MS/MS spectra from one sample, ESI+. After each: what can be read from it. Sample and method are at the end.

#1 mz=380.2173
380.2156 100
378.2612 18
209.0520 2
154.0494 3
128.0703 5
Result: Composition C22H31NNaO3+; not identified further. Another ion of the same compound would help confirm this. Retention 13.8 min.

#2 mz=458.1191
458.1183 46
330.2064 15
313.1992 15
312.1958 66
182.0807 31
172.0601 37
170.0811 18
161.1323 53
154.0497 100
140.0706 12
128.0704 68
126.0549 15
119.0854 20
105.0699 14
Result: Small ions: 161.1323 C12H17+, 119.0854 C9H11+, 105.0699 C8H9+. No formula scored well. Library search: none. Retention 13.8 min.

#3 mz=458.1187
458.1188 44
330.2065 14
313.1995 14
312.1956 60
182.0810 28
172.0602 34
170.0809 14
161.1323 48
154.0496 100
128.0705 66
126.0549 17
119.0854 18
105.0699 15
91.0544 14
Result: Small ions: 161.1323 C12H17+, 119.0854 C9H11+, 105.0699 C8H9+, 91.0544 C7H7+. No formula scored well. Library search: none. Retention 13.9 min.

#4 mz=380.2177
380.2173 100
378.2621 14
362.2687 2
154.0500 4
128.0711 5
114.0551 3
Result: Composition C22H31NNaO3+; not identified further. Another ion of the same compound would help confirm this. Retention 13.9 min.

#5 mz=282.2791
282.2785 100 C18H36NO+ (precursor)
265.2522 21 C18H33O+
247.2413 16 C18H31+
149.1317 5 C11H17+
128.1060 6 C7H14NO+
114.0910 6 C6H12NO+
97.1010 6 C7H13+
95.0855 5 C7H11+
83.0858 8 C6H11+
Result: Tentatively the lipid FA 18:1 amide (C18H35NO, [M+H]+). Confidence 0.57. Retention 13.9 min.

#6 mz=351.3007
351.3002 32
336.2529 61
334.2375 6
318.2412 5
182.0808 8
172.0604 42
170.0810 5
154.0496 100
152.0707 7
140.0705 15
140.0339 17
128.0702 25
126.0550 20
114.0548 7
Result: Small ions: 152.0707 C8H10NO2+, 140.0339 C6H6NO3+, 114.0548 C5H8NO2+. No formula scored well. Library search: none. Retention 13.9 min.

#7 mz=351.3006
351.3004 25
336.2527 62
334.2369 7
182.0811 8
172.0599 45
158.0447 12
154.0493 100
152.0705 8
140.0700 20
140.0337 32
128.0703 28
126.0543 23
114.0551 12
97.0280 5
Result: Small ions: 140.0337 C6H6NO3+, 114.0551 C5H8NO2+. No formula scored well. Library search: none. Retention 14.0 min.

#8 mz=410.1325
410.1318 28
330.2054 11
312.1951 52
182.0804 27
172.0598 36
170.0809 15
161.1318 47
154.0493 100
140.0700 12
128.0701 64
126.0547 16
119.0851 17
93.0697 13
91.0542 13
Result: Small ions: 161.1318 C12H17+, 119.0851 C9H11+, 93.0697 C7H9+, 91.0542 C7H7+. No formula scored well. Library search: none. Retention 14.0 min.

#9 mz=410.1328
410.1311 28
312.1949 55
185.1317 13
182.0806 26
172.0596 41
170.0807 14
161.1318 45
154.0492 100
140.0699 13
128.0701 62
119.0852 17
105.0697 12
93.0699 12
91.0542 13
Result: Small ions: 161.1318 C12H17+, 119.0852 C9H11+, 105.0697 C8H9+, 93.0699 C7H9+, 91.0542 C7H7+. No formula scored well. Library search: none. Retention 14.0 min.

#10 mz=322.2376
322.2367 100 C19H32NO3+ (precursor)
305.2301 2
304.2264 11 C19H30NO2+
182.0803 6 C9H12NO3+
172.0598 22
170.0804 2 C8H12NO3+
166.0856 3 C9H12NO2+
155.0527 4
154.0493 55 C7H8NO3+
140.0701 5 C7H10NO2+
128.0702 20 C6H10NO2+
126.0547 7 C6H8NO2+
113.0232 3 C5H5O3+
97.0284 3 C5H5O2+
Result: Ion C19H32NO3+, likely [M+H]+ of C19H31NO3; structure open. Confidence 0.76. Retention 14.0 min.

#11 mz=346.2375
346.2359 19 C21H32NO3+ (precursor)
344.2187 100
329.2299 10
328.2264 46 C21H30NO2+
215.1787 10 C16H23+
191.1784 12 C14H23+
178.0854 13 C10H12NO2+
168.0647 20 C8H10NO3+
158.0449 12
140.0338 35 C6H6NO3+
126.0544 11 C6H8NO2+
114.0547 27 C5H8NO2+
95.0855 9 C7H11+
93.0700 9 C7H9+
Result: Ion C21H32NO3+, likely [M+H]+ of C21H31NO3; structure open. Confidence 0.84. Retention 14.1 min.

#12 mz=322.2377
322.2381 80 C19H32NO3+ (precursor)
304.2263 15 C19H30NO2+
182.0806 10 C9H12NO3+
172.0599 40
170.0808 4 C8H12NO3+
155.0527 11
154.0494 100 C7H8NO3+
140.0703 12 C7H10NO2+
128.0702 37 C6H10NO2+
126.0546 16 C6H8NO2+
113.0232 7 C5H5O3+
97.0284 8 C5H5O2+
Result: Ion C19H32NO3+, likely [M+H]+ of C19H31NO3; structure open. Confidence 0.76. Retention 14.1 min.

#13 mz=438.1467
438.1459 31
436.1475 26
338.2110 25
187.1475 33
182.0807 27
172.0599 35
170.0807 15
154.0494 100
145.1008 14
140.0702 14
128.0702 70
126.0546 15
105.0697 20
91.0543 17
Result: Small ions: 145.1008 C11H13+, 105.0697 C8H9+, 91.0543 C7H7+. Formula candidates: C23H24N3O4S+, score 0.32. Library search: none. Retention 14.1 min.

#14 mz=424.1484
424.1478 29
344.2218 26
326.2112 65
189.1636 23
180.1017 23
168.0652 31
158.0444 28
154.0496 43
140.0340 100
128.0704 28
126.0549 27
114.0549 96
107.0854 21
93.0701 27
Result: Small ions: 140.0340 C6H6NO3+, 114.0549 C5H8NO2+, 107.0854 C8H11+, 93.0701 C7H9+. No formula scored well. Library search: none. Retention 14.2 min.

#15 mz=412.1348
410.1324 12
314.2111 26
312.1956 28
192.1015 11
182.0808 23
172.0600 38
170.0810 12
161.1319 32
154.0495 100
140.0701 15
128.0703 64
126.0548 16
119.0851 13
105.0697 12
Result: Small ions: 161.1319 C12H17+, 119.0851 C9H11+, 105.0697 C8H9+. Formula candidates: C17H22N3O9+, score 0.16; C23H20F2NO4+, score 0.12; C20H23NNaO7+, score 0.11. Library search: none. Retention 14.2 min.

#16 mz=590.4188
590.4195 9 C31H61NO7P+ (precursor)
450.4025 14
449.3989 49 C29H53O3+
311.2410 16
310.2377 100 C18H32NO3+
129.0541 5 C6H9O3+
95.0858 4 C7H11+
Result: Tentatively the lipid LPE 26:2 (C31H60NO7P, [M+H]+). Confidence 0.57. Retention 14.2 min.

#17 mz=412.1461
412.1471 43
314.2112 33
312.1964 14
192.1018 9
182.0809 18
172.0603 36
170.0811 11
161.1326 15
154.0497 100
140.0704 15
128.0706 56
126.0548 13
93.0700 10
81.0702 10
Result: Small ions: 161.1326 C12H17+, 93.0700 C7H9+, 81.0702 C6H9+. No formula scored well. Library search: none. Retention 14.2 min.

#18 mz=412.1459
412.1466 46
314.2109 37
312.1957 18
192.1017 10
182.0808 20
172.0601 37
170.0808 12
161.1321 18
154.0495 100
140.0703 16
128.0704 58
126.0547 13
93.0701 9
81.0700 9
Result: Small ions: 161.1321 C12H17+, 93.0701 C7H9+, 81.0700 C6H9+. No formula scored well. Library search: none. Retention 14.3 min.

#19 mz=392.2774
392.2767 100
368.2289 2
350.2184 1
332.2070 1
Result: Composition C21H39NNaO4+; not identified further. Another ion of the same compound would help confirm this. Retention 14.3 min.

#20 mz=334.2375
334.2372 83 C20H32NO3+ (precursor)
332.2189 100
317.2300 8
316.2263 44 C20H30NO2+
194.1172 7 C11H16NO2+
189.1636 8 C14H21+
182.0806 27 C9H12NO3+
172.0603 39
170.0810 15 C8H12NO3+
154.0493 89 C7H8NO3+
140.0700 10 C7H10NO2+
128.0704 52 C6H10NO2+
126.0548 12 C6H8NO2+
97.0286 8 C5H5O2+
Result: Composition C20H32NO3+; not identified further. Confidence 1.00. Retention 14.3 min.

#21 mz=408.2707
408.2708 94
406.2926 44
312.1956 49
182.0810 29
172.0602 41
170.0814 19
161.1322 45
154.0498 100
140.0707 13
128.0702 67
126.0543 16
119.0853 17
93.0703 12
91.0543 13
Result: Small ions: 161.1322 C12H17+, 140.0707 C7H10NO2+, 119.0853 C9H11+, 93.0703 C7H9+, 91.0543 C7H7+. Formula candidates: C23H38NO5+, score 0.27. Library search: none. Retention 14.3 min.

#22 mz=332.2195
332.2186 100 C18H31NNaO3+ (precursor)
316.2260 18
194.1180 4 C11H16NO2+
182.0803 7 C9H12NO3+
172.0601 11
170.0806 7 C8H12NO3+
154.0493 32 C7H8NO3+
140.0698 3 C7H10NO2+
128.0701 18 C6H10NO2+
126.0547 4 C6H8NO2+
113.0229 3 C5H5O3+
95.0853 4 C7H11+
81.0699 3 C6H9+
Result: [M+Na]+ of C18H31NO3; a weak lead is CCCCCCCCCCCC(=O)c1c(O)c(C)n(C)c1O or something close to it. Another ion of the same compound would help confirm this. Confidence 0.58. Retention 14.3 min.

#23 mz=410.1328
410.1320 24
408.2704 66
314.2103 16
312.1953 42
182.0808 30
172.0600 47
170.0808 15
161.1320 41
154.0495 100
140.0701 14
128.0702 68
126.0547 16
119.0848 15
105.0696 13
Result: Small ions: 161.1320 C12H17+, 119.0848 C9H11+, 105.0696 C8H9+. No formula scored well. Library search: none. Retention 14.4 min.

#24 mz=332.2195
332.2189 100 C18H31NNaO3+ (precursor)
316.2264 16
194.1168 3 C11H16NO2+
189.1630 3 C14H21+
182.0808 8 C9H12NO3+
172.0601 14
170.0805 3 C8H12NO3+
154.0494 29 C7H8NO3+
140.0700 5 C7H10NO2+
128.0702 16 C6H10NO2+
126.0546 4 C6H8NO2+
95.0859 2 C7H11+
Result: [M+Na]+ of C18H31NO3; a weak lead is CCCCCCCCCCCC(=O)c1c(O)c(C)n(C)c1O or something close to it. Another ion of the same compound would help confirm this. Confidence 0.67. Retention 14.4 min.

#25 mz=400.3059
400.3053 88 C22H42NO5+ (precursor)
368.2794 15 C21H38NO4+
364.1254 45
363.1331 15
362.1278 73
344.2075 11
340.2845 12 C20H38NO3+
152.0699 21 C8H10NO2+
140.0345 15 C6H6NO3+
126.0548 71 C6H8NO2+
118.0862 16 C5H12NO2+
116.0704 55 C5H10NO2+
104.0705 100 C4H10NO2+
98.0605 11 C5H8NO+
Result: Ion formula probably C22H42NO5+. Confidence 0.65. Retention 14.4 min.

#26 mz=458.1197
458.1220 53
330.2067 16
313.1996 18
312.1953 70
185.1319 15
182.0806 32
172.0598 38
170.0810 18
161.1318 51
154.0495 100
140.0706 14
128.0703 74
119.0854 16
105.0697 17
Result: Small ions: 161.1318 C12H17+, 119.0854 C9H11+, 105.0697 C8H9+. No formula scored well. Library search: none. Retention 14.4 min.

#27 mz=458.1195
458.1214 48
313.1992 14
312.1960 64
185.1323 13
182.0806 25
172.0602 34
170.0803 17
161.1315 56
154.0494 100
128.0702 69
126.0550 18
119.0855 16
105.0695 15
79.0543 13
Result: Small ions: 161.1315 C12H17+, 119.0855 C9H11+, 105.0695 C8H9+, 79.0543 C6H7+. No formula scored well. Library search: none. Retention 14.5 min.

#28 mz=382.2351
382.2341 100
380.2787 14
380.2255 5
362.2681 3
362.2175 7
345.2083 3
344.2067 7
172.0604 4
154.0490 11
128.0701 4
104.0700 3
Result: Composition C22H33NNaO3+; not identified further. Another ion of the same compound would help confirm this. Retention 14.5 min.

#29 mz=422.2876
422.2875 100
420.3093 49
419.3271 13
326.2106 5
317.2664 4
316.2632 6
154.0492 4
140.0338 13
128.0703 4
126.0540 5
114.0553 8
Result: Small ions: 140.0338 C6H6NO3+, 114.0553 C5H8NO2+. No formula scored well. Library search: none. Retention 14.5 min.

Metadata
Species: Melophlus (sponge)
Extract: dichloromethane-methanol (1:1)
Method: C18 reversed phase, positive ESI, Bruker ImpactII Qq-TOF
Material: frozen sponge tissue
Setting: Guam
Data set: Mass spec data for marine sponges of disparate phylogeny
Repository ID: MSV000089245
